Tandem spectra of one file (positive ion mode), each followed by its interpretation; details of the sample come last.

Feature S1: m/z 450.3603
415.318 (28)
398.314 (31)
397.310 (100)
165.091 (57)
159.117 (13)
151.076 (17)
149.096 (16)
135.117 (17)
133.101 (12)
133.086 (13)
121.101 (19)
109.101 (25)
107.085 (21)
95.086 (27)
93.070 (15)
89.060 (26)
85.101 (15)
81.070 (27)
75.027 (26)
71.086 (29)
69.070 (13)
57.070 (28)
Small ions: 159.117 C12H15+, 135.117 C10H15+, 133.101 C10H13+, 109.101 C8H13+, 107.085 C8H11+, 95.086 C7H11+, 93.070 C7H9+, 89.060 C4H9O2+, 85.101 C6H13+, 81.070 C6H9+, 71.086 C5H11+, 69.070 C5H9+, 57.070 C4H9+. Formula: undetermined. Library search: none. Retention 324 s.

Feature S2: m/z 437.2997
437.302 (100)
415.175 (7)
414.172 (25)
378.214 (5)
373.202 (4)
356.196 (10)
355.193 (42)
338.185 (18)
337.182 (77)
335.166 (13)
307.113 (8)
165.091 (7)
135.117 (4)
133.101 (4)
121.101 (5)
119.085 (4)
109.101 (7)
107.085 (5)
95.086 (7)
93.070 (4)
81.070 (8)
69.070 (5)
Small ions: 135.117 C10H15+, 133.101 C10H13+, 119.085 C9H11+, 109.101 C8H13+, 107.085 C8H11+, 95.086 C7H11+, 93.070 C7H9+, 81.070 C6H9+, 69.070 C5H9+. Formula: undetermined. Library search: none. Retention 324 s.

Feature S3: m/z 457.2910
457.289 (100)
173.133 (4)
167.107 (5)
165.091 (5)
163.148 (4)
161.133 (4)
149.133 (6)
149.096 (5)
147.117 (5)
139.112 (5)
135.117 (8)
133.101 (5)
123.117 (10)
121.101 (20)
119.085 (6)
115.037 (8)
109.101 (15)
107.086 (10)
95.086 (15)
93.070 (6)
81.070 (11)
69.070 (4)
Formula candidates: C23H41N2O7+, score 0.56. The first would be C23H40N2O7 as [M+H]+. Assuming C23H41N2O7+: assigned ions: 173.133 C13H17+, 167.107 C10H15O2+, 165.091 C10H13O2+, 163.148 C12H19+, 161.133 C12H17+, 149.133 C11H17+, 149.096 C10H13O+, 147.117 C11H15+, 139.112 C9H15O+, 135.117 C10H15+, 133.101 C10H13+, 123.117 C9H15+, 119.085 C9H11+, 109.101 C8H13+, 107.086 C8H11+, 95.086 C7H11+, 93.070 C7H9+, 81.070 C6H9+, 69.070 C5H9+. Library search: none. Retention 325 s.

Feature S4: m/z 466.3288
466.331 (33) <precursor>
448.317 (18) <C23H47NO5P+ loss of H2O>
414.346 (13)
413.342 (51)
313.328 (13)
312.326 (47) <C20H42NO+>
295.319 (22)
294.315 (100) <C20H40N+>
198.965 (14)
165.091 (11) <C10H13O2+>
149.133 (14) <C11H17+>
149.096 (39) <C10H13O+>
135.117 (14) <C10H15+>
123.117 (11) <C9H15+>
121.101 (12)
109.101 (19) <C8H13+>
107.086 (16) <C8H11+>
95.086 (22) <C7H11+>
84.081 (13) <C5H10N+>
83.086 (11) <C6H11+>
81.070 (17) <C6H9+>
69.070 (12) <C5H9+>
C23H49NO6P+; most likely C23H48NO6P as [M+H]+. No structure assigned. Confidence 0.83. Retention 327 s.

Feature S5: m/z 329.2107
329.210 (21) <precursor>
282.279 (11)
279.232 (9)
269.267 (9)
269.190 (10) <C19H25O+ loss of C2H4O2>
268.263 (35)
227.145 (8) <C16H19O+>
188.115 (12)
187.112 (100) <C13H15O+>
135.117 (8) <C10H15+>
121.101 (8)
109.101 (12) <C8H13+>
107.086 (8) <C8H11+>
97.101 (9) <C7H13+>
95.086 (16) <C7H11+>
83.086 (8) <C6H11+>
81.070 (15) <C6H9+>
76.076 (7)
71.086 (9) <C5H11+>
69.070 (8) <C5H9+>
67.055 (7) <C5H7+>
57.070 (9) <C4H9+>
Best ion formula, uncertain: C21H29O3+. Confidence 0.80. Retention 328 s.

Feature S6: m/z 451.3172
451.319 (100) <precursor>
433.325 (3)
153.055 (7) <C8H9O3+>
137.060 (14) <C8H9O2+>
135.117 (4) <C10H15+>
133.086 (9)
123.117 (5) <C9H15+>
121.101 (4)
111.117 (3) <C8H15+>
109.101 (7) <C8H13+>
103.039 (3) <C4H7O3+>
97.101 (6) <C7H13+>
95.086 (10) <C7H11+>
93.070 (4) <C7H9+>
89.060 (21)
85.101 (7) <C6H13+>
83.086 (4) <C6H11+>
81.070 (7) <C6H9+>
75.044 (3) <C3H7O2+>
71.086 (14) <C5H11+>
69.070 (5) <C5H9+>
57.070 (13) <C4H9+>
C28H44NaO3+; most likely C28H44O3 as [M+Na]+. No structure assigned. Confidence 0.74. Retention 328 s.

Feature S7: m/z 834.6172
447.348 (4)
421.339 (4)
419.324 (10)
183.211 (4)
177.113 (16) <C8H17O4+>
175.096 (4)
133.086 (56) <C6H13O3+>
131.070 (4)
117.091 (8) <C6H13O2+>
113.133 (4)
90.063 (4)
89.060 (100) <C4H9O2+>
87.044 (19) <C4H7O2+>
85.101 (18) <C6H13+>
73.065 (8) <C4H9O+>
71.086 (29) <C5H11+>
69.070 (2)
57.070 (26) <C4H9+>
C41H88NO15+; most likely C41H84O15 as [M+NH4]+. No structure assigned. Confidence 0.83. Retention 329 s.
Structure candidates for C41H84O15 [M+NH4]+, most likely first: CCCCCCCCCCCCCOCCOCCOCCOCCOCCOCCOCCOCCOCCOCCOCCOCCOCCOCCO (0.28); CC(C)CCCCCCCCCCOCCOCCOCCOCCOCCOCCOCCOCCOCCOCCOCCOCCOCCOCCO (0.06); other (0.66)

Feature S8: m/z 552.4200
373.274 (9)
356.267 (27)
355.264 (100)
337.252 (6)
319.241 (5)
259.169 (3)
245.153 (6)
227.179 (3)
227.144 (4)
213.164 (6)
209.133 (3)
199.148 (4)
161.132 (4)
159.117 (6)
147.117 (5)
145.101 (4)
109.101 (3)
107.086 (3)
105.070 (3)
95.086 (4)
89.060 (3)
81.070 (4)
Small ions: 159.117 C12H15+. Formula candidates: C32H59NO4P+, score 0.11. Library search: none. Retention 332 s.

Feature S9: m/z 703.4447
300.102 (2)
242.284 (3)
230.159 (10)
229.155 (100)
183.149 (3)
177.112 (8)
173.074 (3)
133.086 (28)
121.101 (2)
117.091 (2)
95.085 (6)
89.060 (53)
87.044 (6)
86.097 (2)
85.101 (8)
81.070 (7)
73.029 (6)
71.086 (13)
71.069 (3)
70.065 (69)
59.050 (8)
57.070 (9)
Small ions: 95.085 C7H11+, 89.060 C4H9O2+, 87.044 C4H7O2+, 85.101 C6H13+, 81.070 C6H9+, 73.029 C3H5O2+, 71.086 C5H11+, 70.065 C4H8N+, 59.050 C3H7O+, 57.070 C4H9+. Formula: undetermined. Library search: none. Retention 332 s.

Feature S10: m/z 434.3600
398.351 (44)
397.347 (100)
383.331 (32)
379.336 (36)
171.117 (33) <C13H15+>
147.117 (51) <C11H15+>
137.096 (29) <C9H13O+>
135.117 (55) <C10H15+>
133.101 (39) <C10H13+>
123.117 (39) <C9H15+>
121.101 (52)
119.086 (52) <C9H11+>
111.080 (38) <C7H11O+>
109.101 (73) <C8H13+>
107.086 (45) <C8H11+>
95.086 (88) <C7H11+>
93.070 (32) <C7H9+>
83.086 (30) <C6H11+>
81.070 (55) <C6H9+>
71.086 (29) <C5H11+>
69.070 (35) <C5H9+>
57.070 (30) <C4H9+>
Best ion formula, uncertain: C27H48NO3+. This scan alone may not settle the call. Confidence 0.62. Retention 332 s.
Structure candidates for C27H44O3 [M+NH4]+, most likely first: Calcitriol, C=C1C(=CC=C2CCCC3(C)C2CCC3C(C)CCCC(C)(C)O)CC(O)CC1O (0.06); 3-Epicabraleahydroxylactone, CC1(C2CCC3(C)C2CCC2C4(C)CCC(O)C(C)(C)C4CCC23C)CCC(=O)O1 (0.04); Secalciferol, C=C1CCC(O)CC1=CC=C1CCCC2(C)C1CCC2C(C)CCC(O)C(C)(C)O (0.03); other (0.87)

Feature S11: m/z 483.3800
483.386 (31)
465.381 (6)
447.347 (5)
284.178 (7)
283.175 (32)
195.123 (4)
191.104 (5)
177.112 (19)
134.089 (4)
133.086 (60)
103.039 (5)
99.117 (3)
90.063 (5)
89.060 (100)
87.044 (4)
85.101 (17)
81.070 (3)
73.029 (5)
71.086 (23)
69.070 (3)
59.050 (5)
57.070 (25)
Best ion formula, uncertain: C25H53O8+. What was isolated is the M+2 isotope of that ion. Confidence 0.55. Retention 333 s.

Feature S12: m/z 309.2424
278.219 (23)
277.216 (100) <C18H29O2+ loss of CH4O>
179.143 (38) <C12H19O+>
161.133 (21) <C12H17+>
151.112 (49) <C10H15O+>
147.117 (17) <C11H15+>
135.117 (22) <C10H15+>
133.101 (16) <C10H13+>
125.096 (18) <C8H13O+>
121.101 (20)
109.101 (25) <C8H13+>
107.086 (31) <C8H11+>
99.080 (31) <C6H11O+>
95.086 (25) <C7H11+>
95.049 (25) <C6H7O+>
93.070 (37) <C7H9+>
81.070 (36) <C6H9+>
79.054 (24) <C6H7+>
71.086 (37) <C5H11+>
69.070 (30) <C5H9+>
67.055 (28) <C5H7+>
57.070 (16) <C4H9+>
Likely the lipid FA 18:3;O methyl ester (C19H32O3, [M+H]+). Confidence 0.75. Retention 333 s.

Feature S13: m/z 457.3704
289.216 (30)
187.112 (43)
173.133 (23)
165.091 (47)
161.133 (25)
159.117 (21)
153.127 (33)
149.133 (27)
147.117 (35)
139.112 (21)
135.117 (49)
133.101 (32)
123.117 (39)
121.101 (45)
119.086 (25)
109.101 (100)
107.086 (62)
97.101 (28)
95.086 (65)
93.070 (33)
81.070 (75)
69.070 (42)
Small ions: 173.133 C13H17+, 161.133 C12H17+, 159.117 C12H15+, 149.133 C11H17+, 147.117 C11H15+, 135.117 C10H15+, 133.101 C10H13+, 123.117 C9H15+, 119.086 C9H11+, 109.101 C8H13+, 107.086 C8H11+, 97.101 C7H13+, 95.086 C7H11+, 93.070 C7H9+, 81.070 C6H9+, 69.070 C5H9+. Formula: undetermined. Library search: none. Retention 333 s.

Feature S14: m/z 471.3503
471.345 (100) <precursor>
454.339 (2)
453.338 (3) <C30H45O3+ loss of H2O>
322.279 (4)
321.276 (15)
205.123 (3) <C13H17O2+>
173.022 (2)
165.091 (8) <C10H13O2+>
156.014 (2)
155.011 (8)
149.096 (2) <C10H13O+>
147.117 (1) <C11H15+>
135.117 (2) <C10H15+>
123.117 (2) <C9H15+>
121.101 (3)
109.101 (4) <C8H13+>
107.085 (2) <C8H11+>
98.984 (5)
95.086 (3) <C7H11+>
93.070 (2) <C7H9+>
81.070 (3) <C6H9+>
69.070 (3) <C5H9+>
Best ion formula, uncertain: C30H47O4+. This scan alone may not settle the call. Confidence 0.58. Retention 334 s.
Structure candidates for C30H46O4 [M+H]+, most likely first: enoxolone, CC1(C(=O)O)CCC2(C)CCC3(C)C(=CC(=O)C4C5(C)CCC(O)C(C)(C)C5CCC43C)C2C1 (0.06); Koetjapic acid, C=C(C)C1CCC2(C)C(CC=C3C4CC(C)(C(=O)O)CCC4(C)CCC32C)C1(C)CCC(=O)O (0.05); C=C(C)C1CCC2(C(=O)O)CCC3(C)C(CCC4C(C)(CCC(=O)O)C(C(=C)C)CCC43C)C12 (0.03); other (0.86)

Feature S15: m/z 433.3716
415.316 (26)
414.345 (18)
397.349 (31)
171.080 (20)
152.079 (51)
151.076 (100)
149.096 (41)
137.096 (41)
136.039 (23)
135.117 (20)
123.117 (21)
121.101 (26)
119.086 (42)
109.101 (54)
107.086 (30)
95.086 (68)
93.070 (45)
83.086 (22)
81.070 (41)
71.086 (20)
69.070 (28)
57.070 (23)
Precursor loses 2 H2O to 397.349. Small ions: 135.117 C10H15+, 123.117 C9H15+, 119.086 C9H11+, 109.101 C8H13+, 107.086 C8H11+, 95.086 C7H11+, 93.070 C7H9+, 83.086 C6H11+, 81.070 C6H9+, 71.086 C5H11+, 69.070 C5H9+, 57.070 C4H9+. Formula: undetermined. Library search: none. Retention 335 s.

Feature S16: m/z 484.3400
484.342 (27) <precursor>
284.177 (15)
283.175 (12)
203.069 (10) <C5H16O6P+>
177.112 (13) <C8H17O4+>
134.089 (17)
133.086 (51) <C6H13O3+>
121.101 (10)
109.101 (13) <C8H13+>
107.086 (9) <C8H11+>
103.039 (14) <C4H7O3+>
95.086 (15) <C7H11+>
90.063 (17)
89.060 (100) <C4H9O2+>
87.044 (9) <C4H7O2+>
85.101 (29) <C6H13+>
81.070 (20) <C6H9+>
73.029 (9) <C3H5O2+>
71.086 (40) <C5H11+>
69.070 (9) <C5H9+>
59.050 (15) <C3H7O+>
57.070 (33) <C4H9+>
Best ion formula, uncertain: C23H51NO7P+. This ion alone may not settle the call. Confidence 0.74. Retention 335 s.

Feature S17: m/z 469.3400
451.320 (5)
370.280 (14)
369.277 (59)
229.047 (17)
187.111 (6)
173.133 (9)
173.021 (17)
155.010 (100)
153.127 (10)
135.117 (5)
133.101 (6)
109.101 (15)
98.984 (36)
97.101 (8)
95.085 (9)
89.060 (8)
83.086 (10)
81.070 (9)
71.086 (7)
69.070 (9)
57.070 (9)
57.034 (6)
Small ions: 173.133 C13H17+, 135.117 C10H15+, 133.101 C10H13+, 109.101 C8H13+, 97.101 C7H13+, 95.085 C7H11+, 89.060 C4H9O2+, 83.086 C6H11+, 81.070 C6H9+, 71.086 C5H11+, 69.070 C5H9+, 57.070 C4H9+, 57.034 C3H5O+. Formula: undetermined. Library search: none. Retention 336 s.

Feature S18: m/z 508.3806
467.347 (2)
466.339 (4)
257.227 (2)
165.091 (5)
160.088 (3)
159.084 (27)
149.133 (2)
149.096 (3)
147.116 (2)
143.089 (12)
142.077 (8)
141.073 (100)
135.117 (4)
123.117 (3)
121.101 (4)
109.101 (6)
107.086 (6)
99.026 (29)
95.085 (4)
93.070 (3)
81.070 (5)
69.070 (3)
Small ions: 109.101 C8H13+, 107.086 C8H11+, 81.070 C6H9+. Formula candidates: C30H54NO3S+, score 0.14. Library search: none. Retention 337 s.

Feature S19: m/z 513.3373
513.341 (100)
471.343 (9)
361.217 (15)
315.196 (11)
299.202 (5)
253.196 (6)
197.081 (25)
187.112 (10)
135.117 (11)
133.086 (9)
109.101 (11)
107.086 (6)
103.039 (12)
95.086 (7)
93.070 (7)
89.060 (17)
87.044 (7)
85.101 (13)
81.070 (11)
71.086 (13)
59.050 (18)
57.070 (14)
Small ions: 135.117 C10H15+, 133.086 C6H13O3+, 109.101 C8H13+, 107.086 C8H11+, 103.039 C4H7O3+, 95.086 C7H11+, 93.070 C7H9+, 89.060 C4H9O2+, 87.044 C4H7O2+, 85.101 C6H13+, 81.070 C6H9+, 71.086 C5H11+, 59.050 C3H7O+, 57.070 C4H9+. Formula: undetermined. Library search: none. Retention 337 s.

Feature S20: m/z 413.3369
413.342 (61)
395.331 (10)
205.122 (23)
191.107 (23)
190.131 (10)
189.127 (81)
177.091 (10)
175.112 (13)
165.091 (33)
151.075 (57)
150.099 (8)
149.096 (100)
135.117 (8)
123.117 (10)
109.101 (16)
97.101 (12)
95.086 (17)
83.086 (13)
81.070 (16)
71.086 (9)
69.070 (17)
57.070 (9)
Formula candidates: C23H45N2O4+, score 0.60. The first would be C23H44N2O4 as [M+H]+. Assuming C23H45N2O4+: fragments: 205.122 C13H17O2+, 191.107 C12H15O2+, 189.127 C13H17O+, 177.091 C11H13O2+, 175.112 C12H15O+, 165.091 C10H13O2+, 151.075 C9H11O2+, 149.096 C10H13O+, 135.117 C10H15+, 123.117 C9H15+, 109.101 C8H13+, 97.101 C7H13+, 95.086 C7H11+, 83.086 C6H11+, 81.070 C6H9+, 71.086 C5H11+, 69.070 C5H9+, 57.070 C4H9+. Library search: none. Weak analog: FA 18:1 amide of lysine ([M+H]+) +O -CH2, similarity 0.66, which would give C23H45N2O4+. Retention 338 s.

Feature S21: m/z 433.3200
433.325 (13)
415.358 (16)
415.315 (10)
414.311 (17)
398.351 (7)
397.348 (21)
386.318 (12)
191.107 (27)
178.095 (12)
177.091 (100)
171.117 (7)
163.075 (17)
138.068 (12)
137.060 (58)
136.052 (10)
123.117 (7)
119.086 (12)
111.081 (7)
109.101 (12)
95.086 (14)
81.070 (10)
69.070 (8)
Small ions: 171.117 C13H15+, 123.117 C9H15+, 119.086 C9H11+, 109.101 C8H13+, 95.086 C7H11+, 81.070 C6H9+, 69.070 C5H9+. Formula: undetermined. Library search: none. Retention 339 s.

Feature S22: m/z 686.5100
627.378 (3)
315.196 (23) <C20H27O3+>
291.232 (4) <C19H31O2+>
277.215 (4) <C18H29O2+>
269.190 (9) <C19H25O+>
205.108 (5) <C9H17O5+>
187.112 (28) <C13H15O+>
147.117 (4)
133.085 (20) <C6H13O3+>
117.091 (9) <C6H13O2+>
117.055 (3)
109.101 (5) <C8H13+>
107.085 (5) <C8H11+>
97.101 (5) <C7H13+>
89.060 (62) <C4H9O2+>
87.044 (5) <C4H7O2+>
85.101 (16) <C6H13+>
81.070 (5) <C6H9+>
73.029 (100) <C3H5O2+>
71.086 (25) <C5H11+>
59.050 (19) <C3H7O+>
57.070 (32) <C4H9+>
Best ion formula, uncertain: C34H72NO12+. This scan alone may not settle the call. Confidence 0.71. Retention 340 s.
Structure candidates for C34H68O12 [M+NH4]+, most likely first: CCCCCCCCCCCCCOCCOCCOCCOCCOCCOCCOCCOCCOCCOCCC(=O)O (0.11); CCCCCCCCCCCCCOCCOCCOCCOCCOCCOCCOCCOCCOCCOCCOC=O (in silico) (0.08); other (0.81)

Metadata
Species: Rattus norvegicus
Mass spectrometer: Q Exactive
Study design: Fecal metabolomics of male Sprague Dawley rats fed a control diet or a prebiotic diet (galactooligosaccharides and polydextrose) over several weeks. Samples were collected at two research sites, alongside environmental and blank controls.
Material: feces
Project: ONR RatStudy
MassIVE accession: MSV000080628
